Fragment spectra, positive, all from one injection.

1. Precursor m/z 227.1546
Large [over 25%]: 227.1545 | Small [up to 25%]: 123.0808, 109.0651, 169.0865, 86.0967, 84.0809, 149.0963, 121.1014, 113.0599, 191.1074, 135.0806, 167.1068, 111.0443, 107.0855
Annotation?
Ion formula probably C15H19N2+. A better scan would help confirm this. tR 204 s.

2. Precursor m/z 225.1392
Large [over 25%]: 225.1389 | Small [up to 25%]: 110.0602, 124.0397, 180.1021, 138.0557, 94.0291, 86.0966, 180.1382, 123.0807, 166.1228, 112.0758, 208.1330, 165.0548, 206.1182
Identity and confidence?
By mass alone: 86.0966 C5H12N+. Possible markers: 86.0966 (leucine or isoleucine immonium). No formula scored well. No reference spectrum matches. tR 202 s.

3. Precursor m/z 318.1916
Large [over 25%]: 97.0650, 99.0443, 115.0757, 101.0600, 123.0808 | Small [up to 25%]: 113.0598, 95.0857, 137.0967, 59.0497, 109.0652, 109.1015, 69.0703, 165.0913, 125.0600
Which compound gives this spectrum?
Likely formula C15H24O6 ([M+NH4]+, ion C15H28NO6+). Estimated probability 0.89. tR 209 s.
Assigned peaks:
59.0497 C3H7O+
69.0703 C5H9+
95.0857 C7H11+
97.0650 C6H9O+
99.0443 C5H7O2+
101.0600 C5H9O2+
109.0652 C7H9O+
109.1015 C8H13+
113.0598 C6H9O2+
115.0757 C6H11O2+
123.0808 C8H11O+
125.0600 C7H9O2+
137.0967 C9H13O+
165.0913 C10H13O2+
Structure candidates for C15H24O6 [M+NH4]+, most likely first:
CC=COC1C(C2COC(C)(C)O2)OC2OC(C)(C)OC21 0.11
none of these 0.89

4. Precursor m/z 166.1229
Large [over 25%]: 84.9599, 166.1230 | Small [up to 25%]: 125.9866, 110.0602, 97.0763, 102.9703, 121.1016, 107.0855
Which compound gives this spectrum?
Ion formula probably C10H16NO+. Some main peaks are unassigned, so the spectrum may be mixed. tR 200 s.

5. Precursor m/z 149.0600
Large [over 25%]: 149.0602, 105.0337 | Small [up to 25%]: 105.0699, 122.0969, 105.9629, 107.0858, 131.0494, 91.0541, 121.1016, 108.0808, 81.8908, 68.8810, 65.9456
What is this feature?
Likely formula C9H8O2 ([M+H]+, ion C9H9O2+). Estimated probability 0.88. tR 209 s.
Assigned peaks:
91.0541 C7H7+ (C2H2O2 lost)
105.0337 C7H5O+ (C2H4O lost)
105.0699 C8H9+ (CO2 lost)
131.0494 C9H7O+ (H2O lost)
149.0602 C9H9O2+ precursor
Structure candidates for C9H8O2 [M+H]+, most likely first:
Cinnamic acid, O=C(O)C=Cc1ccccc1 0.44
Vinyl benzoate, C=COC(=O)c1ccccc1 0.10
none of these 0.46

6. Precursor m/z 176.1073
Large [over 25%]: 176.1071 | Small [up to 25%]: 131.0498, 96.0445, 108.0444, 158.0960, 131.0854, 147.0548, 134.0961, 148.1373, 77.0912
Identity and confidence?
Likely formula C11H13NO ([M+H]+, ion C11H14NO+). Estimated probability 0.80. tR 206 s.
Assigned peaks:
96.0445 C5H6NO+ (C6H8 lost)
108.0444 C6H6NO+ (C5H8 lost)
131.0498 C9H7O+ (C2H7N lost)
131.0854 C10H11+ (CH3NO lost)
134.0961 C9H12N+ (C2H2O lost)
158.0960 C11H12N+ (H2O lost)
176.1071 C11H14NO+ precursor

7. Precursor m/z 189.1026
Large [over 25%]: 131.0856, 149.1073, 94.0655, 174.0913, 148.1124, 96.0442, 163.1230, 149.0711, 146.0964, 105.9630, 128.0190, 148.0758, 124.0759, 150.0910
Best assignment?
Ion formula probably C11H13N2O+. A better scan would help confirm this. Estimated probability 0.88. tR 207 s.
Assigned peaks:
94.0655 C6H8N+ (C5H5NO lost)
96.0442 C5H6NO+ (C6H7N lost)
124.0759 C7H10NO+ (C4H3N lost)
131.0856 C10H11+ (CH2N2O lost)
146.0964 C10H12N+ (HNCO lost)
148.0758 C9H10NO+ (C2H3N lost)
149.0711 C8H9N2O+ (C3H4 lost)
150.0910 C9H12NO+ (C2HN lost)

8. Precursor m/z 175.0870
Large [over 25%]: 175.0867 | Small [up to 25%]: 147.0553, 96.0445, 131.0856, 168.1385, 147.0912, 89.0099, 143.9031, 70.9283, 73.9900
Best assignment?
Likely formula C10H10N2O ([M+H]+, ion C10H11N2O+). tR 205 s.

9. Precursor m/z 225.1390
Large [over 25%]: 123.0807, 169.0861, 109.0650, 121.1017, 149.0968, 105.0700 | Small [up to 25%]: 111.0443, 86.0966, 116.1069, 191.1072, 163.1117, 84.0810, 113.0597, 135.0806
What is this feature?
Ion formula probably C15H17N2+. Possibly formed in the source. Some main peaks are unassigned, so the spectrum may be mixed. tR 198 s.

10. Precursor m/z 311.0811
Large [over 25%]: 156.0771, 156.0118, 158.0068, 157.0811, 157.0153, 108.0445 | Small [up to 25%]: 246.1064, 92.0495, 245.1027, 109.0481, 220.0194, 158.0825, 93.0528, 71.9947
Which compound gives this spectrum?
Likely Sulfadimethoxine, COc1cc(NS(=O)(=O)c2ccc(N)cc2)nc(OC)n1 (C12H14N4O4S, [M+H]+). Likely class: Benzene and substituted derivatives. Estimated probability 0.75. tR 205 s.
Assigned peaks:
92.0495 C6H6N+ (piece *c1ccc(N)cc1)
108.0445 C6H6NO+
156.0118 C6H6NO2S+ (piece *S(=O)(=O)c1ccc(N)cc1)
156.0771 C6H10N3O2+ (piece *Nc1cc(OC)nc(OC)n1)
Structure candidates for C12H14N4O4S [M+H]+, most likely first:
Sulfadimethoxine, COc1cc(NS(=O)(=O)c2ccc(N)cc2)nc(OC)n1 0.75
sulphamoprine, COc1cc(OC)nc(NS(=O)(=O)c2ccc(N)cc2)n1 0.09
Sulfadoxine, COc1ncnc(NS(=O)(=O)c2ccc(N)cc2)c1OC 0.05
none of these 0.11

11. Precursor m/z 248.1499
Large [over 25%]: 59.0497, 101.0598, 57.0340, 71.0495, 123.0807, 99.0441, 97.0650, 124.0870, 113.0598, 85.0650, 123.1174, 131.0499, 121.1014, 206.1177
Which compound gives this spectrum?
Ion formula probably C11H22NO5+. Estimated probability 0.67. tR 217 s.
Assigned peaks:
57.0340 C3H5O+
59.0497 C3H7O+
71.0495 C4H7O+
85.0650 C5H9O+
97.0650 C6H9O+
99.0441 C5H7O2+
101.0598 C5H9O2+
113.0598 C6H9O2+
121.1014 C9H13+
123.0807 C8H11O+
123.1174 C9H15+
131.0499 C9H7O+

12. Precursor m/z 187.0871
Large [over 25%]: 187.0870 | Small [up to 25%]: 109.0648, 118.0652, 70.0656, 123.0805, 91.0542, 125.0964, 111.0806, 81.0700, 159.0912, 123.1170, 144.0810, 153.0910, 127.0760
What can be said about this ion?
Composition C11H11N2O+; not identified further. A better scan would help confirm this. tR 200 s.

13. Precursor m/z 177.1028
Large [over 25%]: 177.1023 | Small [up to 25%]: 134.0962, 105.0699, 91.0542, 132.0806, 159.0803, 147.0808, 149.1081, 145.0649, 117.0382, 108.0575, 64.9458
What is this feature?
Likely formula C10H12N2O ([M+H]+, ion C10H13N2O+). Estimated probability 0.79. tR 201 s.
Assigned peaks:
91.0542 C7H7+ (C3H6N2O lost)
105.0699 C8H9+ (C2H4N2O lost)
108.0575 C7H8O+•
132.0806 C9H10N+ (CH3NO lost)
134.0962 C9H12N+ (HNCO lost)
149.1081 C9H13N2+ (CO lost)
177.1023 C10H13N2O+ precursor

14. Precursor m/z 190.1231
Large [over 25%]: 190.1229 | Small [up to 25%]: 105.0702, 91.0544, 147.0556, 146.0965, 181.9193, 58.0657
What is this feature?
Likely formula C12H15NO ([M+H]+, ion C12H16NO+). Estimated probability 0.71. tR 215 s.
Assigned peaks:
58.0657 C3H8N+
91.0544 C7H7+ (C5H9NO lost)
105.0702 C8H9+ (C4H7NO lost)
146.0965 C10H12N+ (C2H4O lost)
190.1229 C12H16NO+ precursor

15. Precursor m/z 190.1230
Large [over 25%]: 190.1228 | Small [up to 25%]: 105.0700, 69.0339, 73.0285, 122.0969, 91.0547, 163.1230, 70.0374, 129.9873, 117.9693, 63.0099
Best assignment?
Likely formula C12H15NO ([M+H]+, ion C12H16NO+). Estimated probability 0.84. tR 218 s.
Assigned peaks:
63.0099 C4HN+•
69.0339 C4H5O+
91.0547 C7H7+ (C5H9NO lost)
105.0700 C8H9+ (C4H7NO lost)
122.0969 C8H12N+ (C4H4O lost)
190.1228 C12H16NO+ precursor
Structure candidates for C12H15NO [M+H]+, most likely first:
N-(2-phenylethyl)cyclopropanecarboxamide, O=C(NCCc1ccccc1)C1CC1 0.16
N-(3-methylcyclohepta-1,3,6-trien-1-yl)but-2-enamide, CC=CC(=O)NC1=CC(C)=CCC=C1 0.04
none of these 0.80

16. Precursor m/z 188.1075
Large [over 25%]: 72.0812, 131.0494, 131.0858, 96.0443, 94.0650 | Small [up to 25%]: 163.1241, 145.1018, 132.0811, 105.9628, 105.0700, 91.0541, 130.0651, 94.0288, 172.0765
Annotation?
Ion formula probably C12H14NO+. Estimated probability 0.68. tR 210 s.
Assigned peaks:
72.0812 C4H10N+
91.0541 C7H7+ (C5H7NO lost)
94.0288 C5H4NO+ (C7H10 lost)
94.0650 C6H8N+ (C6H6O lost)
96.0443 C5H6NO+ (C7H8 lost)
105.0700 C8H9+ (C4H5NO lost)
130.0651 C9H8N+ (C3H6O lost)
131.0494 C9H7O+ (C3H7N lost)
131.0858 C10H11+ (C2H3NO lost)
132.0811 C9H10N+ (C3H4O lost)
145.1018 C11H13+ (HNCO lost)
172.0765 C11H10NO+ (CH4 lost)

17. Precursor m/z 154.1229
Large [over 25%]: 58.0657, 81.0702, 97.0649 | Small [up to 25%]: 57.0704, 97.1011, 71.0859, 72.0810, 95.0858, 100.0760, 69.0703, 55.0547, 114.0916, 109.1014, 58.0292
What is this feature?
Likely formula C9H15NO ([M+H]+, ion C9H16NO+). Estimated probability 0.77. tR 203 s.
Assigned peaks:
55.0547 C4H7+ (C5H9NO lost)
57.0704 C4H9+ (C5H7NO lost)
58.0292 C2H4NO+ (C7H12 lost)
58.0657 C3H8N+ (C6H8O lost)
69.0703 C5H9+ (C4H7NO lost)
71.0859 C5H11+ (C4H5NO lost)
72.0810 C4H10N+ (C5H6O lost)
81.0702 C6H9+ (C3H7NO lost)
95.0858 C7H11+ (C2H5NO lost)
97.0649 C6H9O+ (C3H7N lost)
97.1011 C7H13+ (C2H3NO lost)
100.0760 C5H10NO+ (C4H6 lost)
109.1014 C8H13+ (CH3NO lost)
114.0916 C6H12NO+ (C3H4 lost)

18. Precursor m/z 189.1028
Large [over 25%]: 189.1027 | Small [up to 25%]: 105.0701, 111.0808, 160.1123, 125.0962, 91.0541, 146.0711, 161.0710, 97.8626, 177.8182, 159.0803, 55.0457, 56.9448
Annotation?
Composition C11H13N2O+; not identified further. A better scan would help confirm this. Estimated probability 0.94. tR 203 s.
Assigned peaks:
91.0541 C7H7+ (C4H6N2O lost)
105.0701 C8H9+ (C3H4N2O lost)
111.0808 C7H11O+ (C4H2N2 lost)
161.0710 C9H9N2O+ (C2H4 lost)
189.1027 C11H13N2O+ precursor

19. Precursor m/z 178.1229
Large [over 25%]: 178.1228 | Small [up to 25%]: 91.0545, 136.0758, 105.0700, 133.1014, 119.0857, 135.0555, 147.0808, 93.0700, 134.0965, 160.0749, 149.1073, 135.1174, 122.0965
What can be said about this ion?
Likely formula C11H15NO ([M+H]+, ion C11H16NO+). Estimated probability 0.73. tR 202 s.
Assigned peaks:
91.0545 C7H7+ (C4H9NO lost)
93.0700 C7H9+ (C4H7NO lost)
105.0700 C8H9+ (C3H7NO lost)
119.0857 C9H11+ (C2H5NO lost)
122.0965 C8H12N+ (C3H4O lost)
133.1014 C10H13+ (CH3NO lost)
134.0965 C9H12N+ (C2H4O lost)
135.1174 C10H15+ (HNCO lost)
136.0758 C8H10NO+ (C3H6 lost)
147.0808 C10H11O+ (CH5N lost)
178.1228 C11H16NO+ precursor

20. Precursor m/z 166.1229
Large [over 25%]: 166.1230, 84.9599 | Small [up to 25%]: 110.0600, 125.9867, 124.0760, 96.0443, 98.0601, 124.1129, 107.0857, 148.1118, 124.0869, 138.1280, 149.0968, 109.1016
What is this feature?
Ion formula probably C10H16NO+. tR 213 s.

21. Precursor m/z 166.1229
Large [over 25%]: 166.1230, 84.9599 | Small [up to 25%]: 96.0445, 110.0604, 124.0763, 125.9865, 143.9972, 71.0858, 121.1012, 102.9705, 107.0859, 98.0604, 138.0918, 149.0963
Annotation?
Ion formula probably C10H16NO+. tR 202 s.

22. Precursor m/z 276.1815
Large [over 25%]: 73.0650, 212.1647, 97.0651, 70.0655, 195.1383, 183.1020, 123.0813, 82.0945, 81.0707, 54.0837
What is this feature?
Composition C13H26NO5+; not identified further. A better scan would help confirm this. Estimated probability 0.93. tR 218 s.
Assigned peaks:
73.0650 C4H9O+
81.0707 C6H9+
97.0651 C6H9O+
123.0813 C8H11O+
183.1020 C10H15O3+ (C3H11NO2 lost)
195.1383 C12H19O2+ (CH7NO3 lost)
212.1647 C12H22NO2+ (CH2O2 + H2O lost)

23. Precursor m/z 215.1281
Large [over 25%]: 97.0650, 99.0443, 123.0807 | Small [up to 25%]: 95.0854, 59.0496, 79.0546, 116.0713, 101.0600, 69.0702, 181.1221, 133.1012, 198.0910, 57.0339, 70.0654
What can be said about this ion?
Likely formula C11H18O4 ([M+H]+, ion C11H19O4+). Estimated probability 0.71. tR 198 s.
Assigned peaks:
57.0339 C3H5O+
59.0496 C3H7O+
69.0702 C5H9+
79.0546 C6H7+
95.0854 C7H11+
97.0650 C6H9O+
99.0443 C5H7O2+
101.0600 C5H9O2+
123.0807 C8H11O+ (C3H8O3 lost)
133.1012 C10H13+ (CH6O4 lost)

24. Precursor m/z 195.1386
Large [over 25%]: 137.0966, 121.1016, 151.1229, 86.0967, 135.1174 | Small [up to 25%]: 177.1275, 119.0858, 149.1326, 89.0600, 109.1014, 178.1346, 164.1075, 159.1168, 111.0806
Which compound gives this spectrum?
Mass differences fit H2O to 177.1275, 2 H2O to 159.1168, CH2O2 to 149.1326, C2H4O2 to 135.1174. By mass alone: 164.1075 C10H14NO+, 149.1326 C11H17+, 137.0966 C9H13O+, 135.1174 C10H15+, 121.1016 C9H13+, 119.0858 C9H11+, 111.0806 C7H11O+, 109.1014 C8H13+, 89.0600 C4H9O2+, 86.0967 C5H12N+. Possible markers: 86.0967 (leucine or isoleucine immonium). No formula scored well. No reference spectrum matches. tR 218 s.

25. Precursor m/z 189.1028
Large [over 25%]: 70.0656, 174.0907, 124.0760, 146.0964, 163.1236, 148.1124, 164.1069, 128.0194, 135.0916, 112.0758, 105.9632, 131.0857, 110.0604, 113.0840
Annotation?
Composition C11H13N2O+; not identified further. A better scan would help confirm this. Estimated probability 0.90. tR 201 s.
Assigned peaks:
70.0656 C4H8N+
110.0604 C6H8NO+ (C5H5N lost)
112.0758 C6H10NO+ (C5H3N lost)
124.0760 C7H10NO+ (C4H3N lost)
131.0857 C10H11+ (CH2N2O lost)
135.0916 C8H11N2+ (C3H2O lost)
146.0964 C10H12N+ (HNCO lost)

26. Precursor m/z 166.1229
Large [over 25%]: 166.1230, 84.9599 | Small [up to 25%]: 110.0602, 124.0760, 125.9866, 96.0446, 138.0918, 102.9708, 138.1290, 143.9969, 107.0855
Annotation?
Ion formula probably C10H16NO+. tR 208 s.

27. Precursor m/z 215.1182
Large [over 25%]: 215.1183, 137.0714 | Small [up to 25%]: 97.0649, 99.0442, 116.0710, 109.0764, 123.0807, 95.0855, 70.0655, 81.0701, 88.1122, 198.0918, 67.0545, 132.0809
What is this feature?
[M+H]+ of C13H14N2O; a weak lead is Butrepyrazinone, Cc1nc(Cc2ccccc2)c(=O)[nH]c1C or something close to it. Estimated probability 0.51. tR 201 s.
Assigned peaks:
67.0545 C5H7+
70.0655 C4H8N+
81.0701 C6H9+
95.0855 C7H11+
97.0649 C6H9O+
109.0764 C6H9N2+
123.0807 C8H11O+ (C5H4N2 lost)
132.0809 C9H10N+ (C4H5NO lost)
137.0714 C7H9N2O+ (C6H6 lost)
198.0918 C13H12NO+ (NH3 lost)
215.1183 C13H15N2O+ precursor
Structure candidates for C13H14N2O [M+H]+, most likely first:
Butrepyrazinone, Cc1nc(Cc2ccccc2)c(=O)[nH]c1C 0.39
5-benzyl-4,6-dimethyl-1H-pyrimidin-2-one, Cc1nc(=O)[nH]c(C)c1Cc1ccccc1 0.04
none of these 0.57

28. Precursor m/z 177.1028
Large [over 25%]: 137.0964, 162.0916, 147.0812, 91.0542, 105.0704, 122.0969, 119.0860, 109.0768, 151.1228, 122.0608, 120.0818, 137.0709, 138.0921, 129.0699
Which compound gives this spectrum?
Likely formula C10H12N2O ([M+H]+, ion C10H13N2O+). Estimated probability 0.71. tR 201 s.
Assigned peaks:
91.0542 C7H7+ (C3H6N2O lost)
105.0704 C8H9+ (C2H4N2O lost)
109.0768 C6H9N2+ (C4H4O lost)
119.0860 C9H11+ (CH2N2O lost)
120.0818 C8H10N+ (C2H3NO lost)
122.0608 C7H8NO+ (C3H5N lost)
122.0969 C8H12N+ (C2HNO lost)
137.0709 C7H9N2O+ (C3H4 lost)
137.0964 C9H13O+ (CN2 lost)
138.0921 C8H12NO+ (C2HN lost)
Structure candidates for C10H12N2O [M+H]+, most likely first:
4-Methylaminorex, CC1N=C(N)OC1c1ccccc1 0.11
none of these 0.89

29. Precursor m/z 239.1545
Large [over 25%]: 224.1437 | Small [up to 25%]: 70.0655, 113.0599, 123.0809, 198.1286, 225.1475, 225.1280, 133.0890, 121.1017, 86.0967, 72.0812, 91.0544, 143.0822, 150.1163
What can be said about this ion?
Candidate ion formulas, none certain: C16H19N2+ (score 0.73, explains 61%). If right, neutral C16H18N2, [M+H]+. Assuming C16H19N2+: main product ions: 198.1286 C14H16N+, 121.1017 C9H13+, 91.0544 C7H7+, 86.0967 C5H12N+, 72.0812 C4H10N+, 70.0655 C4H8N+. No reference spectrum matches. tR 207 s.

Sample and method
Organism: Homo sapiens
Mass spectrometer: Q Exactive
Method: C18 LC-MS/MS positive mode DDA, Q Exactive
Material: tooth crown (enamel and dentin)
Treatment: hydrogen peroxide bleaching
Title: phase 3 300 human teeth samples
Keywords: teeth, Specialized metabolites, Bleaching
